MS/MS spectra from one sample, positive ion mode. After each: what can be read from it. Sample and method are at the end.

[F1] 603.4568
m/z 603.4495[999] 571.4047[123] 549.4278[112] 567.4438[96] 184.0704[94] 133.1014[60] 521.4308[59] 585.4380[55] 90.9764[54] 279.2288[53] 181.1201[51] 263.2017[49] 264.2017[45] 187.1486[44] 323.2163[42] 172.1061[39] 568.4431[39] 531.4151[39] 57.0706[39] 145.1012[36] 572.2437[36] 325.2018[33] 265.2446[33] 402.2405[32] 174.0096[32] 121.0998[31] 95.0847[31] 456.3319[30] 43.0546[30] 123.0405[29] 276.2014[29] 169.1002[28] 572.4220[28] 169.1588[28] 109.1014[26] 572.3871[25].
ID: Losses from the precursor: 3 H2O to 549.4278. Low-mass fragments fit 169.1588 C11H21O+, 169.1002 C13H13+, 145.1012 C11H13+, 133.1014 C10H13+, 109.1014 C8H13+, 95.0847 C7H11+, 57.0706 C4H9+, 43.0546 C3H7+. Formula: undetermined. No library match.

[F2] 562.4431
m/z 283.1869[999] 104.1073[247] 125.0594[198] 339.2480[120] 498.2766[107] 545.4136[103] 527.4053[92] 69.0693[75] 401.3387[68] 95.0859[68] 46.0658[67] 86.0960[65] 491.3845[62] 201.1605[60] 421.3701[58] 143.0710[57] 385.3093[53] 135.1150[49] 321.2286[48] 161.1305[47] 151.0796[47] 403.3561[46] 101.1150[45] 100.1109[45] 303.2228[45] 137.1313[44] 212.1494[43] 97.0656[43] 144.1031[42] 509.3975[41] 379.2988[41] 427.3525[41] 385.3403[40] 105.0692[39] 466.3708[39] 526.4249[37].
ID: Low-mass fragments fit 104.1073 C5H14NO+, 95.0859 C7H11+, 86.0960 C5H12N+, 69.0693 C5H9+, 46.0658 C2H8N+. Formula: undetermined. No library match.

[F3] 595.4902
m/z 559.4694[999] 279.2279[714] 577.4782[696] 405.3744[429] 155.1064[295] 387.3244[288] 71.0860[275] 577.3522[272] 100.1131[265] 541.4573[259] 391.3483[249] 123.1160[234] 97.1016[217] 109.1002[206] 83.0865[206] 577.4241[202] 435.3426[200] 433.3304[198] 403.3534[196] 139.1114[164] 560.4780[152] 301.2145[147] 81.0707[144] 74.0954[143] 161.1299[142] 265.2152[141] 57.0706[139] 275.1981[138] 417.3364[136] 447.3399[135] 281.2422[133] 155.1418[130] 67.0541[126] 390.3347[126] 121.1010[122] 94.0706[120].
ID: Tentative composition C36H67O6+. This spectrum alone may not be enough to confirm it.

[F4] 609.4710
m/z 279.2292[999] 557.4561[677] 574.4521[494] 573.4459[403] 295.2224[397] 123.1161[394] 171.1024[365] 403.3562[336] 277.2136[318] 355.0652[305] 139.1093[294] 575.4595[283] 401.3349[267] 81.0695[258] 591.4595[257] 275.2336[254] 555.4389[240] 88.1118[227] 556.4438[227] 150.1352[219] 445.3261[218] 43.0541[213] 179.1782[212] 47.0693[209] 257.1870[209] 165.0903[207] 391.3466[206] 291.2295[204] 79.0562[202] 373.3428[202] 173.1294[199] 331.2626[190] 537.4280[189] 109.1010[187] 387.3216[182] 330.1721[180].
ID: Losses from the precursor: H2O to 591.4595, 3 H2O to 555.4389. Low-mass fragments fit 123.1161 C9H15+, 109.1010 C8H13+, 88.1118 C5H14N+, 81.0695 C6H9+, 43.0541 C3H7+. Formula: undetermined. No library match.

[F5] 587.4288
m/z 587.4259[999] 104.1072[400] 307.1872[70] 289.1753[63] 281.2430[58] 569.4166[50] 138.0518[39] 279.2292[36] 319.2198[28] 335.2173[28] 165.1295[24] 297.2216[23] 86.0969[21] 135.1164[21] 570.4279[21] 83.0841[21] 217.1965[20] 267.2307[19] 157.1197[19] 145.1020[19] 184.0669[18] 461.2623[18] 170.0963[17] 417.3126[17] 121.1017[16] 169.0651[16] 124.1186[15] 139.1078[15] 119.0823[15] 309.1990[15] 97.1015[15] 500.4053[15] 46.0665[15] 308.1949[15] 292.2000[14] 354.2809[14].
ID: Low-mass fragments fit 135.1164 C10H15+, 104.1072 C5H14NO+, 86.0969 C5H12N+. Formula: undetermined. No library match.

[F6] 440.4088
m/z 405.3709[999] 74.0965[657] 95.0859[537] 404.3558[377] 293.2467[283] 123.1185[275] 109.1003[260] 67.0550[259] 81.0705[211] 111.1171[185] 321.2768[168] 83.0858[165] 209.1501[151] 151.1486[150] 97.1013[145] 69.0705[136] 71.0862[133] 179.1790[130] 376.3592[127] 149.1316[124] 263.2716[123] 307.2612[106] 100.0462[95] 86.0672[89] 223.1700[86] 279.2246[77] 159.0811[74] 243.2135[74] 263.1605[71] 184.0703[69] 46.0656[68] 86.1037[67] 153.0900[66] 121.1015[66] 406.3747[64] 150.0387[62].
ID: Tentative composition C27H54NO3+.
Assigned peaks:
67.0550 C5H7+
69.0705 C5H9+
71.0862 C5H11+
81.0705 C6H9+
83.0858 C6H11+
95.0859 C7H11+
97.1013 C7H13+
109.1003 C8H13+
111.1171 C8H15+
121.1015 C9H13+
149.1316 C11H17+
151.1486 C11H19+
153.0900 C9H13O2+
179.1790 C13H23+
223.1700 C14H23O2+
263.2716 C19H35+
405.3709 C27H49O2+ loss of H2O + NH3

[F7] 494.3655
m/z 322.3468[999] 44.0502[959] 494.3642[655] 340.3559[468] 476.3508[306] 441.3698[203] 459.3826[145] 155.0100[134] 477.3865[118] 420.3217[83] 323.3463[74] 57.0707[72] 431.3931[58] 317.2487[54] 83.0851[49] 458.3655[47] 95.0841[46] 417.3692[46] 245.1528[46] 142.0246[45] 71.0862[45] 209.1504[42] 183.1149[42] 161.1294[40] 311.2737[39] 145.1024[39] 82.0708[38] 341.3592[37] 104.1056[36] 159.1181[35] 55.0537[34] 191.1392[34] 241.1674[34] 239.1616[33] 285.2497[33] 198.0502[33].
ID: Tentative composition C29H52NO3S+.
Assigned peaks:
44.0502 C2H6N+
57.0707 C4H9+
71.0862 C5H11+
83.0851 C6H11+
245.1528 C16H21O2+
317.2487 C21H33O2+
322.3468 C22H44N+
340.3559 C22H46NO+
494.3642 C29H52NO3S+ precursor

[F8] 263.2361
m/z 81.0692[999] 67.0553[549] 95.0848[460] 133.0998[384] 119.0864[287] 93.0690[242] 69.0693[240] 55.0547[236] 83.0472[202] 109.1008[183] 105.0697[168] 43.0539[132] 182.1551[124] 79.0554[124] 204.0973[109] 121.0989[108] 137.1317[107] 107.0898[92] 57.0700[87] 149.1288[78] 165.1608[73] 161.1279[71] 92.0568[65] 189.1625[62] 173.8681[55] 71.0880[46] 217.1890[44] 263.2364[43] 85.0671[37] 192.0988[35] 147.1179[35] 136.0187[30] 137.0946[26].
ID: Composition C18H31O+; not identified further. Class: Fatty Acyls.
Assigned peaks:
43.0539 C3H7+
55.0547 C4H7+
57.0700 C4H9+
69.0693 C5H9+
81.0692 C6H9+
93.0690 C7H9+
95.0848 C7H11+
105.0697 C8H9+
109.1008 C8H13+
137.1317 C10H17+
263.2364 C18H31O+ precursor

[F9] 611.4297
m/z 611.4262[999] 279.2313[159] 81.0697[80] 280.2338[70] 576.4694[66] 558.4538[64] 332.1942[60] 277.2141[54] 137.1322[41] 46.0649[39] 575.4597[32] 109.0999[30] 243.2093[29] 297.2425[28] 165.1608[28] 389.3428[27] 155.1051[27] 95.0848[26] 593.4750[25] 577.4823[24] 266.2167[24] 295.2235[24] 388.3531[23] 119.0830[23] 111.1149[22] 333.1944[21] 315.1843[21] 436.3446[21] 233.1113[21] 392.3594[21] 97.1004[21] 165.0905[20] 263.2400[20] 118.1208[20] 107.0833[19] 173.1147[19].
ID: Low-mass fragments fit 137.1322 C10H17+, 97.1004 C7H13+, 95.0848 C7H11+, 81.0697 C6H9+, 46.0649 C2H8N+. Formula: undetermined. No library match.

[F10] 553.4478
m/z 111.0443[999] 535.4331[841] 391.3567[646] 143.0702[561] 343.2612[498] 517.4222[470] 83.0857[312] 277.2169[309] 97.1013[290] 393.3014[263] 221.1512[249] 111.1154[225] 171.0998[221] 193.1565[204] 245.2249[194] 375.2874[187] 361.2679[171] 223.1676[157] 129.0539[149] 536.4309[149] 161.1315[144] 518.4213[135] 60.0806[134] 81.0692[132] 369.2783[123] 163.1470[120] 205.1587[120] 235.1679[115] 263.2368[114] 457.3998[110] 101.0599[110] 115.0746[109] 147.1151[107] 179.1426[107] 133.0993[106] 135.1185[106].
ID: Low-mass fragments fit 163.1470 C12H19+, 161.1315 C12H17+, 143.0702 C7H11O3+, 111.0443 C6H7O2+, 101.0599 C5H9O2+, 97.1013 C7H13+, 83.0857 C6H11+, 81.0692 C6H9+, 60.0806 C3H10N+. Formula: undetermined. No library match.

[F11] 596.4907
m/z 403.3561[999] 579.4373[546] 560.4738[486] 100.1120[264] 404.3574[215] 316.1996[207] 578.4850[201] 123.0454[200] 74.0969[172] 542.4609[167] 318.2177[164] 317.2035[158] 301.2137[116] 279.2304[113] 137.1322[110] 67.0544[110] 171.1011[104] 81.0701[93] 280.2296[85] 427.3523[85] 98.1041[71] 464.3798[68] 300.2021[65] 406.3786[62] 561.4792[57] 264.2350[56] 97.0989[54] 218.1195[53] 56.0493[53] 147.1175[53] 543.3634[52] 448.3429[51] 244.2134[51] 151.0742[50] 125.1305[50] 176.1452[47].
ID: Losses from the precursor: 3 H2O to 542.4609. Low-mass fragments fit 147.1175 C11H15+, 137.1322 C10H17+, 100.1120 C6H14N+, 81.0701 C6H9+, 74.0969 C4H12N+, 67.0544 C5H7+, 56.0493 C3H6N+. Formula: undetermined. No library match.

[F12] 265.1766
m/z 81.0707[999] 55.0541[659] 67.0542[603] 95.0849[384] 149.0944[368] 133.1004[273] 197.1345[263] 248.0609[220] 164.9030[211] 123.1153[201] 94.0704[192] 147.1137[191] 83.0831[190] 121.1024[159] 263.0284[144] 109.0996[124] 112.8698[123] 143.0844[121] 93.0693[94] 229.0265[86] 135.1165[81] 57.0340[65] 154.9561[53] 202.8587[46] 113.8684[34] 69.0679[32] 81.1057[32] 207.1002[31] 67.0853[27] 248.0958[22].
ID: Tentative composition C11H25N2O5+. This spectrum alone may not be enough to confirm it.
Assigned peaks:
55.0541 C4H7+
57.0340 C3H5O+
67.0542 C5H7+
81.0707 C6H9+
93.0693 C7H9+
95.0849 C7H11+
133.1004 C10H13+
135.1165 C10H15+

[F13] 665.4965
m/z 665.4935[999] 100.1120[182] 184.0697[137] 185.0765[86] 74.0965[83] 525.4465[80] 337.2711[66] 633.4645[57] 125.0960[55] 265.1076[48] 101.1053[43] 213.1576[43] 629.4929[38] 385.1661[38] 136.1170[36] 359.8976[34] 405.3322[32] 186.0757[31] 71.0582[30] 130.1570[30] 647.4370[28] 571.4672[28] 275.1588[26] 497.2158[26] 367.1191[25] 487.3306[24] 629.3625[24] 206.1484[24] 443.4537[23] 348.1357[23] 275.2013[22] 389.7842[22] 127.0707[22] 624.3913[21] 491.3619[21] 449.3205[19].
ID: Low-mass fragments fit 125.0960 C8H13O+, 100.1120 C6H14N+, 74.0965 C4H12N+. Formula: undetermined. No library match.

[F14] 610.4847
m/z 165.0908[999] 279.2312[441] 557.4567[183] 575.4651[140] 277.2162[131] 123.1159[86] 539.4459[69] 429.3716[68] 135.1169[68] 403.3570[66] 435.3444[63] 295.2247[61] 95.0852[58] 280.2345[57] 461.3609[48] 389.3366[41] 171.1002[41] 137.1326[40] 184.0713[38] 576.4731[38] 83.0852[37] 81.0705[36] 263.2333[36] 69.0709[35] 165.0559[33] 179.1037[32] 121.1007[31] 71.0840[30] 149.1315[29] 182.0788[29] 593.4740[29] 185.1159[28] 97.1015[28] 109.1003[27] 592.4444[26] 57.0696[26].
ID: Low-mass fragments fit 135.1169 C10H15+, 123.1159 C9H15+, 95.0852 C7H11+. Formula: undetermined. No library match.

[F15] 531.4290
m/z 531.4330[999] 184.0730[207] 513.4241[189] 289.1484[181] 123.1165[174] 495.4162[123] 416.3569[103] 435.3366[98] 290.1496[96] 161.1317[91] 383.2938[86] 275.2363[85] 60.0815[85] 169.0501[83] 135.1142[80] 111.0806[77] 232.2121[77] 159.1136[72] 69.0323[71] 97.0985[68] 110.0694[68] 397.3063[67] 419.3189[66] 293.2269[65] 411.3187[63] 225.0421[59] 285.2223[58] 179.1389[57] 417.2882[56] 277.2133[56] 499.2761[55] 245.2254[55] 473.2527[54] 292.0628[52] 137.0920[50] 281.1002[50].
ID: Low-mass fragments fit 161.1317 C12H17+, 123.1165 C9H15+, 111.0806 C7H11O+, 60.0815 C3H10N+. Formula: undetermined. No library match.

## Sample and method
Species: Homo sapiens
Acquired on: 6545 Q-TOF LC/MS
Data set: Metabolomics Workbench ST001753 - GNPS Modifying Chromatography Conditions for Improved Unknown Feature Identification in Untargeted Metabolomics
